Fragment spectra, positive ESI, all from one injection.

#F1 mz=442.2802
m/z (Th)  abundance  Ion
95.0861  0.021
105.0339  0.338  C7H5O+
109.1016  0.054  C8H13+
137.0963  0.028
149.0598  0.112  C9H9O2+
154.1226  0.025
155.1066  0.051  C9H15O2+
163.0754  1.000  C10H11O2+
172.1332  0.077  C9H18NO2+
173.1173  0.057  C9H17O3+
187.1329  0.023
213.1482  0.022
Annotation: Ion formula probably C23H40NO7+. Retention 608 s.

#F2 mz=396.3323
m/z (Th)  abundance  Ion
83.0861  0.051  C6H11+
85.1018  0.147  C6H13+
87.0447  0.078  C4H7O2+
87.0811  0.051  C5H11O+
89.0603  1.000  C4H9O2+
95.0861  0.051  C7H11+
103.0758  0.053  C5H11O2+
105.0339  0.044  C7H5O+
105.0703  0.096  C8H9+
113.1328  0.108  C8H17+
117.0913  0.070  C6H13O2+
131.1067  0.067  C7H15O2+
133.0650  0.142  C9H9O+
133.0861  0.312  C6H13O3+
149.0599  0.040
151.0968  0.038
157.1589  0.099  C10H21O+
163.0755  0.078
168.1385  0.053  C10H18NO+
177.1124  0.041  C8H17O4+
201.1851  0.119  C12H25O2+
215.2010  0.046  C13H27O2+
239.1488  0.110  C10H23O6+
245.2112  0.155
259.2267  0.040
378.3152  0.046
379.3055  0.230  C20H43O6+ loss of NH3
396.3271  0.184
Annotation: Ion formula probably C20H46NO6+. Retention 608 s.
Chance of each structure for C20H42O6 [M+NH4]+: 0.23 2-[2-[2-[2-(2-decoxyethoxy)ethoxy]ethoxy]ethoxy]ethanol, CCCCCCCCCCOCCOCCOCCOCCOCCO; 0.77 something else

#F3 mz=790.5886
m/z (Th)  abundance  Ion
81.0705  0.042  C6H9+
86.0969  0.037
87.0446  0.032
97.0655  0.049  C6H9O+
99.0809  0.086  C6H11O+
101.0967  0.046  C6H13O+
115.0758  0.234  C6H11O2+
117.0914  1.000  C6H13O2+
125.0001  0.025
157.1231  0.026
159.1386  0.024
175.1330  0.384  C9H19O3+
184.0736  0.280  C9H12O4+•
233.1745  0.154  C12H25O4+
291.2165  0.028
447.3442  0.025
601.5193  0.059
669.5409  0.024
Annotation: [M+NH4]+ of C39H80O14, probably CC(O)COC(C)COC(C)COC(C)COC(C)COC(C)COC(C)COC(C)COC(C)COC(C)COC(C)COC(C)COC(C)CO. Likely class: Organooxygen compounds. Retention 610 s.
Chance of each structure for C39H80O14 [M+NH4]+: 0.74 CC(O)COC(C)COC(C)COC(C)COC(C)COC(C)COC(C)COC(C)COC(C)COC(C)COC(C)COC(C)COC(C)CO; 0.26 something else

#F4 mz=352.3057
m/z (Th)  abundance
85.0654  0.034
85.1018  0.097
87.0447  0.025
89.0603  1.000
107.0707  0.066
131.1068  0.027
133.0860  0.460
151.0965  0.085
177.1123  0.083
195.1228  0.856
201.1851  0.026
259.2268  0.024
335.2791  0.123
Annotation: Precursor loses NH3 to 335.2791. By mass alone: 107.0707 C4H11O3+, 89.0603 C4H9O2+, 85.1018 C6H13+. Often a marker: 89.0603 (polyethylene glycol unit); isomers are possible. No formula scored well. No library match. Retention 611 s.

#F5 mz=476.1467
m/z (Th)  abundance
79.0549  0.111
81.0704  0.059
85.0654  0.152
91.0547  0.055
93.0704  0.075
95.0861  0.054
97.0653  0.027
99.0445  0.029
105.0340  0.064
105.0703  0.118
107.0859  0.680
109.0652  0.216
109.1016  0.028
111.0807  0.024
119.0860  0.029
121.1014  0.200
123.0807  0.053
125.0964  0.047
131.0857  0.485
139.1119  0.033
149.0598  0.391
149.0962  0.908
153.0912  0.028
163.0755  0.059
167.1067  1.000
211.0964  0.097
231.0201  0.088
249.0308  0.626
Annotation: By mass alone: 131.0857 C10H11+, 121.1014 C9H13+, 109.0652 C7H9O+, 107.0859 C8H11+, 105.0703 C8H9+, 95.0861 C7H11+, 93.0704 C7H9+, 91.0547 C7H7+, 85.0654 C5H9O+, 81.0704 C6H9+, 79.0549 C6H7+. No formula scored well. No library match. Retention 611 s.

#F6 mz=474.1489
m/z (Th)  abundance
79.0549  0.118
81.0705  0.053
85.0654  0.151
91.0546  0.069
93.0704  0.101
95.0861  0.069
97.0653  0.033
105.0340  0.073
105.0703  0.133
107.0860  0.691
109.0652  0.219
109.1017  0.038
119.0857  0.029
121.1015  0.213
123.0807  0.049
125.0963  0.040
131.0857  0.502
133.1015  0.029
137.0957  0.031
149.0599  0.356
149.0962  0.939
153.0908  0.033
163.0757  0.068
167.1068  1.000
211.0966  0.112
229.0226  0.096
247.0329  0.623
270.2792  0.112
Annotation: By mass alone: 131.0857 C10H11+, 121.1015 C9H13+, 109.0652 C7H9O+, 107.0860 C8H11+, 105.0703 C8H9+, 95.0861 C7H11+, 93.0704 C7H9+, 91.0546 C7H7+, 85.0654 C5H9O+, 81.0705 C6H9+, 79.0549 C6H7+. No formula scored well. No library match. Retention 611 s.

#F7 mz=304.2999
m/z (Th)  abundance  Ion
91.0547  0.476  C7H7+
212.2372  0.275  C14H30N+ loss of C7H8
304.2998  1.000  C21H38N+ (precursor)
Annotation: Benzododecinium, CCCCCCCCCCCC[N+](C)(C)Cc1ccccc1 or a close isomer (C21H38N, [M]+). Likely class: Benzene and substituted derivatives. Retention 612 s.
Chance of each structure for C21H38N [M]+: 0.97 Benzododecinium, CCCCCCCCCCCC[N+](C)(C)Cc1ccccc1; 0.03 something else

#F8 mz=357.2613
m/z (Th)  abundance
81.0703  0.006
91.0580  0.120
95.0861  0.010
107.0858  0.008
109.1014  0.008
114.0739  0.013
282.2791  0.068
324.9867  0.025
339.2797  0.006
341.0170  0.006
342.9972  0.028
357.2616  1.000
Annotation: Ion formula C18H38NaO5+; adduct and structure open. This ion alone may not settle the call. Retention 612 s.

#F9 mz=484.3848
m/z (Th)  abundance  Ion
83.0862  0.029
85.1018  0.235  C6H13+
87.0447  0.037
89.0603  1.000  C4H9O2+
99.1173  0.020
117.0913  0.053  C6H13O2+
133.0861  0.555  C6H13O3+
141.1638  0.022
177.1123  0.141  C8H17O4+
221.1381  0.022
229.2163  0.076  C14H29O2+
273.2425  0.048
327.2016  0.091  C14H31O8+
467.3583  0.112  C24H51O8+ loss of NH3
Annotation: Tentatively CCCCCCCCCCOCCOCCOCCOCCOCCOCCOCCO or a related isomer (C24H50O8, [M+NH4]+). Likely class: Organooxygen compounds. Retention 615 s.
Chance of each structure for C24H50O8 [M+NH4]+: 0.66 CCCCCCCCCCOCCOCCOCCOCCOCCOCCOCCO; 0.34 something else

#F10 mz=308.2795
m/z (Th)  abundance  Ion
83.0862  0.024
85.1018  0.246  C6H13+
89.0602  1.000
107.0706  0.050  C4H11O3+
133.0860  0.318
151.0965  0.641  C6H15O4+
229.2162  0.026
291.2529  0.205  C16H35O4+ loss of NH3
Annotation: Tentatively 2-[2-(2-decoxyethoxy)ethoxy]ethanol, CCCCCCCCCCOCCOCCOCCO or a related isomer (C16H34O4, [M+NH4]+). Likely class: Organooxygen compounds. Retention 617 s.
Chance of each structure for C16H34O4 [M+NH4]+: 0.56 2-[2-(2-decoxyethoxy)ethoxy]ethanol, CCCCCCCCCCOCCOCCOCCO; 0.11 2-[2-[2-(8-methylnonoxy)ethoxy]ethoxy]ethanol, CC(C)CCCCCCCOCCOCCOCCO; 0.33 something else

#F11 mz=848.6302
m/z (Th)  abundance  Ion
81.0705  0.021
87.0449  0.039
97.0654  0.050  C6H9O+
99.0809  0.059  C6H11O+
101.0964  0.048  C6H13O+
115.0757  0.223  C6H11O2+
117.0914  1.000  C6H13O2+
157.1225  0.023
175.1331  0.398  C9H19O3+
233.1750  0.133  C12H25O4+
291.2163  0.028
447.3463  0.027
Annotation: [M+NH4]+ of C42H86O15, probably CC(O)COC(C)COC(C)COC(C)COC(C)COC(C)COC(C)COC(C)COC(C)COC(C)COC(C)COC(C)COC(C)COC(C)CO. Likely class: Organooxygen compounds. Retention 617 s.
Chance of each structure for C42H86O15 [M+NH4]+: 0.78 CC(O)COC(C)COC(C)COC(C)COC(C)COC(C)COC(C)COC(C)COC(C)COC(C)COC(C)COC(C)COC(C)COC(C)CO; 0.22 something else

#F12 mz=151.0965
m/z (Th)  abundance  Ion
81.0707  0.058
87.0046  0.061
89.0603  1.000  C4H9O2+ loss of C2H6O2
91.0549  0.051
93.0705  0.151
95.0497  0.041
95.0860  0.052
105.0703  0.072
107.0496  0.022
107.0860  0.221
109.0653  0.036
109.1017  0.039
113.9642  0.046
123.0809  0.026
128.0197  0.030
133.0863  0.033
133.1012  0.065
151.0973  0.034  C6H15O4+ (precursor)
Annotation: [M+H]+ of C6H14O4, probably Triethylene glycol, OCCOCCOCCO. Likely class: Organooxygen compounds. Retention 618 s.
Chance of each structure for C6H14O4 [M+H]+: 0.77 Triethylene glycol, OCCOCCOCCO; 0.23 something else

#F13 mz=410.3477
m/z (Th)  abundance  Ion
81.0707  0.032
83.0862  0.165  C6H11+
85.1018  0.988  C6H13+
87.0447  0.093  C4H7O2+
87.0809  0.035
89.0603  1.000
95.0860  0.045  C7H11+
97.1016  0.056  C7H13+
99.1173  0.073  C7H15+
103.0759  0.048  C5H11O2+
105.0337  0.061  C7H5O+
109.1015  0.063  C8H13+
117.0914  0.056  C6H13O2+
131.1069  0.185  C7H15O2+
133.0861  0.207
141.1639  0.084  C10H21+
147.1015  0.068  C7H15O3+
149.0598  0.036
155.1064  0.042  C9H15O2+
163.0757  0.135
177.1124  0.120
182.1541  0.067  C11H20NO+
213.1485  0.078  C12H21O3+
229.2162  0.188
273.2430  0.044
287.2587  0.041
392.3319  0.034
393.3213  0.241  C21H45O6+ loss of NH3
Annotation: Tentatively 2-[2-[2-[2-(2-undecoxyethoxy)ethoxy]ethoxy]ethoxy]ethanol, CCCCCCCCCCCOCCOCCOCCOCCOCCO or a related isomer (C21H44O6, [M+NH4]+). Likely class: Organooxygen compounds. Retention 621 s.

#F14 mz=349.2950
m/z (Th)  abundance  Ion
81.0706  0.071  C6H9+
83.0862  0.238  C6H11+
85.0655  0.028
85.1018  1.000  C6H13+
87.0447  0.109  C4H7O2+
87.0811  0.052  C5H11O+
89.0603  0.911
95.0860  0.044  C7H11+
97.1019  0.093  C7H13+
99.1173  0.067  C7H15+
103.0759  0.059  C5H11O2+
105.0702  0.023
107.0494  0.030
107.0704  0.031
107.0859  0.044  C8H11+
109.1015  0.027
117.0912  0.041  C6H13O2+
121.1012  0.027
131.1070  0.048  C7H15O2+
133.0862  0.515
141.1639  0.055  C10H21+
147.1015  0.040  C7H15O3+
151.0967  0.035
187.0751  0.024
191.1280  0.032
195.1227  0.030
209.1386  0.101  C9H21O5+
229.2167  0.025
Annotation: C19H41O5+; most likely C19H40O5 as [M+H]+. No structure assigned. Likely class: Organooxygen compounds. Retention 624 s.
Chance of each structure for C19H40O5 [M+H]+: 0.08 CCCCCCCCCCOCCOCCOCCOCC(C)O (in silico); 0.03 CCCCCCCCCCOCC(C)OCCOCCOCCO (in silico); 0.03 CCCCCCCCCCOCCOCCOCCOCCCO (in silico); 0.86 something else

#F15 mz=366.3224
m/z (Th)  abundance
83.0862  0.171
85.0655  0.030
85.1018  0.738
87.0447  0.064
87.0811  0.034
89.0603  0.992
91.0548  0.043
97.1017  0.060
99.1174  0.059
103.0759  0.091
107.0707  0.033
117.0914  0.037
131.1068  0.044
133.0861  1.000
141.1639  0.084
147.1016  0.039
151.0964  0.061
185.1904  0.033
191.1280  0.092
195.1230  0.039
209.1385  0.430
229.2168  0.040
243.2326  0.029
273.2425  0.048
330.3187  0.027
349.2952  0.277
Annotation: By mass alone: 141.1639 C10H21+, 103.0759 C5H11O2+, 99.1174 C7H15+, 97.1017 C7H13+, 89.0603 C4H9O2+, 87.0447 C4H7O2+, 85.1018 C6H13+, 83.0862 C6H11+. Often a marker: 89.0603 (polyethylene glycol unit); isomers are possible. No formula scored well. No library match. Retention 625 s.

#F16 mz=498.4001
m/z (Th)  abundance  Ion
83.0861  0.063  C6H11+
85.1018  0.495  C6H13+
87.0446  0.081  C4H7O2+
89.0602  1.000  C4H9O2+
97.1016  0.026
99.1173  0.042  C7H15+
103.0758  0.022
117.0913  0.097  C6H13O2+
131.1068  0.071  C7H15O2+
133.0860  0.202  C6H13O3+
141.1638  0.048  C10H21+
147.1016  0.025
161.1173  0.020
177.1122  0.103  C8H17O4+
185.1900  0.038
229.2162  0.193  C14H29O2+
273.2424  0.079  C16H33O3+
481.3738  0.051  C25H53O8+ loss of NH3
Annotation: Tentatively CCCCCCCCCCCOCCOCCOCCOCCOCCOCCOCCO or a related isomer (C25H52O8, [M+NH4]+). Likely class: Organooxygen compounds. Retention 625 s.

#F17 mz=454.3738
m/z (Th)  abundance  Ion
83.0862  0.071  C6H11+
85.1018  0.527  C6H13+
87.0447  0.096  C4H7O2+
87.0811  0.026
89.0603  1.000  C4H9O2+
97.1017  0.030
99.1174  0.046  C7H15+
103.0758  0.053  C5H11O2+
107.0707  0.020
117.0913  0.100  C6H13O2+
131.1069  0.044  C7H15O2+
133.0861  0.456  C6H13O3+
141.1638  0.054  C10H21+
147.1017  0.051  C7H15O3+
151.0968  0.021
163.0753  0.022
175.1335  0.025
177.1123  0.082  C8H17O4+
185.1903  0.027
191.1277  0.031
195.1228  0.065  C8H19O5+
221.1379  0.030
229.2164  0.047  C14H29O2+
239.1480  0.020
273.2427  0.067
297.1909  0.127  C13H29O7+
437.3477  0.060  C23H49O7+ loss of NH3
Annotation: Tentatively CCCCCCCCCCCOCCOCCOCCOCCOCCOCCO or a related isomer (C23H48O7, [M+NH4]+). Likely class: Organooxygen compounds. Retention 625 s.

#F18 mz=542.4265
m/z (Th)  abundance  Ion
83.0862  0.060  C6H11+
85.0655  0.083  C5H9O+
85.1018  0.459  C6H13+
87.0446  0.085  C4H7O2+
87.0810  0.025
89.0603  1.000  C4H9O2+
93.0705  0.024
97.1017  0.022
99.1173  0.042  C7H15+
107.0858  0.027
117.0914  0.076  C6H13O2+
131.1069  0.104  C7H15O2+
133.0861  0.300  C6H13O3+
141.1638  0.056  C10H21+
149.0598  0.049  C9H9O2+
153.0912  0.062  C9H13O2+
175.1331  0.026
177.1124  0.089  C8H17O4+
185.1901  0.038
195.1229  0.025
226.2166  0.022
229.2164  0.156  C14H29O2+
239.1490  0.038
273.2426  0.091  C16H33O3+
525.4008  0.029
Annotation: Tentatively CCCCCCCCCCCOCCOCCOCCOCCOCCOCCOCCOCCO or a related isomer (C27H56O9, [M+NH4]+). Likely class: Organooxygen compounds. Retention 626 s.

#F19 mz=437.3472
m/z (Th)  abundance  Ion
83.0862  0.068  C6H11+
85.1018  0.519  C6H13+
87.0447  0.087  C4H7O2+
87.0810  0.033
89.0603  1.000  C4H9O2+
97.1018  0.025
99.1174  0.039
103.0756  0.023
117.0914  0.052  C6H13O2+
131.1069  0.065  C7H15O2+
133.0861  0.144  C6H13O3+
141.1639  0.038
177.1122  0.040  C8H17O4+
185.1902  0.021
229.2164  0.054  C14H29O2+
Annotation: Tentatively CCCCCCCCCCCOCCOCCOCCOCCOCCOCCO or a related isomer (C23H48O7, [M+H]+). Likely class: Organooxygen compounds. Retention 628 s.

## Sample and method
Acquired on: Q Exactive
Run details: run type: blank
Data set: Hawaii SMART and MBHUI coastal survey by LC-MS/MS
